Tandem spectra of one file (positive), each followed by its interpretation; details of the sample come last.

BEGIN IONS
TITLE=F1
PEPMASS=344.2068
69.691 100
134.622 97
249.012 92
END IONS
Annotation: Tentative composition C17H30NO6+. Another ion of the same compound would help confirm this. Some main peaks are unassigned, so the spectrum may be mixed. The spectrum may be mixed. RT 887 s. CE 30.

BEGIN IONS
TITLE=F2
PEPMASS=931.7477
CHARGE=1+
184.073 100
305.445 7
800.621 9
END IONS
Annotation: A weak lead: PS O-46:2, C52H100NO9P, [M+NH4]+. RT 887 s. CE 30.

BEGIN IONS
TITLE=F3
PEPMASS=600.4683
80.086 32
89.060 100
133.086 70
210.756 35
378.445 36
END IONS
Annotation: [M+NH4]+ of C30H62O10; a weak lead is Polidocanol, CCCCCCCCCCCCOCCOCCOCCOCCOCCOCCOCCOCCOCCO or something close to it. Likely class: Organooxygen compounds. RT 887 s. CE 30.
Candidates for C30H62O10 [M+NH4]+, with the chance of each: Polidocanol, CCCCCCCCCCCCOCCOCCOCCOCCOCCOCCOCCOCCOCCO, p=0.32; CCCCCCOCCOCCOCCOCCOCCOCCOCCOCCOCCOCCCCCC, p=0.09; CCCCCCCOCCOCCOCCOCCOCCOCCOCCOCCOCCOCCCCC, p=0.08; something else, p=0.51

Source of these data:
Organism: Caenorhabditis elegans
MS platform: Thermo Orbitrap ID-X Tribrid
Study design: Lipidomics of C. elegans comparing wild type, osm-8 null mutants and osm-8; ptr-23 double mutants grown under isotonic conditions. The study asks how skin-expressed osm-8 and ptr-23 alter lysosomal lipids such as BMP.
Medium: NGM plates with OP50, 51 mM NaCl
Method: positive mode lipidomics, C18
Genotype: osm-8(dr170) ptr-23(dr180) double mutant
Time: day 1 adult
Material: whole worms (day 1 adults)
Dataset: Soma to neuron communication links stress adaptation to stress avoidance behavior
